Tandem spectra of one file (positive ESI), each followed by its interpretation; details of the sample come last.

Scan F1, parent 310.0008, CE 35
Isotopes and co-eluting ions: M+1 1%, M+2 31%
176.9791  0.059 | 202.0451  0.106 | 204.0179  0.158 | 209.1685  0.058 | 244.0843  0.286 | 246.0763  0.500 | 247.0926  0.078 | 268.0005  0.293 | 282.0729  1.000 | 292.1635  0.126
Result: Likely inorganic or metal-containing ion. This scan alone may not settle the call. Confidence 0.72. tR 6.2 min.

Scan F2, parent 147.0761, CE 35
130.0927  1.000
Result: Tentative composition C5H11N2O3+. Much of the strong signal is not assigned to this ion. The spectrum may be mixed. tR 7.2 min.

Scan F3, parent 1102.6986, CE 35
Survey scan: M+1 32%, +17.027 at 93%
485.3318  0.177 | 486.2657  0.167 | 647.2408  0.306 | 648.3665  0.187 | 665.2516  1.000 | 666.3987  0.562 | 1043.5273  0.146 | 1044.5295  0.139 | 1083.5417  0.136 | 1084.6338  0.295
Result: Tentatively Aureobasidin A, CCC(C)C1NC(=O)C2CCCN2C(=O)C(Cc2ccccc2)N(C)C(=O)C(Cc2ccccc2)NC(=O)C(C(C)C)N(C)C(=O)C(C(C)CC)OC(=O)C(C(C)(C)O)N(C)C(=O)C(CC(C)C)NC(=O)C(C(C)C)N(C)C1=O or a related isomer (C60H92N8O11, [M+H]+). The selected precursor is its M+1 isotope peak. Confidence 0.52. tR 9.2 min.

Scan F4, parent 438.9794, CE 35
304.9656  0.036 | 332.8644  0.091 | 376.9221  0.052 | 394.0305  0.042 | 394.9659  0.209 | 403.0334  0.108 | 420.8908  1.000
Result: Likely inorganic or metal-containing ion. This scan alone may not settle the call. Confidence 0.78. tR 10.2 min.

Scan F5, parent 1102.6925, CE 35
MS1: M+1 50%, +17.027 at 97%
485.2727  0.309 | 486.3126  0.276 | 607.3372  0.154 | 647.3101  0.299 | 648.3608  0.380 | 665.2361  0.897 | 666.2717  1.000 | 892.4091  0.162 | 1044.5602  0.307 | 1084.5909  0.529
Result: Tentatively Aureobasidin A, CCC(C)C1NC(=O)C2CCCN2C(=O)C(Cc2ccccc2)N(C)C(=O)C(Cc2ccccc2)NC(=O)C(C(C)C)N(C)C(=O)C(C(C)CC)OC(=O)C(C(C)(C)O)N(C)C(=O)C(CC(C)C)NC(=O)C(C(C)C)N(C)C1=O or a related isomer (C60H92N8O11, [M+H]+). The selected precursor is its M+1 isotope peak. Confidence 0.51. tR 10.9 min.

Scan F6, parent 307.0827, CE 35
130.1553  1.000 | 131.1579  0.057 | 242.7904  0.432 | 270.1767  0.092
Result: Likely multiply charged ion. Another ion of the same compound would help confirm this. Confidence 0.90. tR 11.2 min.

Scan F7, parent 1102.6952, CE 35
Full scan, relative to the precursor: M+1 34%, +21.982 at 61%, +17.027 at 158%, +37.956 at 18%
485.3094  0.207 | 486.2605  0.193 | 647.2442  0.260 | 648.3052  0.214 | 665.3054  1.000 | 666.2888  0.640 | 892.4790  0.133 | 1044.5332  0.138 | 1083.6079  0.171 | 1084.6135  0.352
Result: Tentatively Aureobasidin A, CCC(C)C1NC(=O)C2CCCN2C(=O)C(Cc2ccccc2)N(C)C(=O)C(Cc2ccccc2)NC(=O)C(C(C)C)N(C)C(=O)C(C(C)CC)OC(=O)C(C(C)(C)O)N(C)C(=O)C(CC(C)C)NC(=O)C(C(C)C)N(C)C1=O or a related isomer (C60H92N8O11, [M+H]+). Class: Peptidomimetics. The selected precursor is its M+1 isotope peak. Confidence 0.52. tR 24.5 min.

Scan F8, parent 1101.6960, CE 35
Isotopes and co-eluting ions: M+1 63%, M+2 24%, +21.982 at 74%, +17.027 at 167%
485.2963  0.173 | 486.1861  0.073 | 504.2818  0.049 | 607.3497  0.115 | 647.3007  0.277 | 665.2432  1.000 "C33H37N4O11+" | 891.4253  0.067 | 970.5311  0.073 | 1043.4146  0.199 | 1083.5734  0.313
Result: Tentatively Aureobasidin A, CCC(C)C1NC(=O)C2CCCN2C(=O)C(Cc2ccccc2)N(C)C(=O)C(Cc2ccccc2)NC(=O)C(C(C)C)N(C)C(=O)C(C(C)CC)OC(=O)C(C(C)(C)O)N(C)C(=O)C(CC(C)C)NC(=O)C(C(C)C)N(C)C1=O or a related isomer (C60H92N8O11, [M+H]+). Confidence 0.56. tR 28.8 min.
Possible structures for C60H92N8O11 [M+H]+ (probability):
- Aureobasidin A, CCC(C)C1NC(=O)C2CCCN2C(=O)C(Cc2ccccc2)N(C)C(=O)C(Cc2ccccc2)NC(=O)C(C(C)C)N(C)C(=O)C(C(C)CC)OC(=O)C(C(C)(C)O)N(C)C(=O)C(CC(C)C)NC(=O)C(C(C)C)N(C)C1=O (0.56)
- other (0.44)

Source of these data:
Study organism: Brassica oleracea var. capitata
MS platform: LTQ-FT (Thermo Fisher Scientific)
Sample: cultivar: YR Tenkuu; organism: Brassica oleracea var. capitata; tissue: leaf
Study: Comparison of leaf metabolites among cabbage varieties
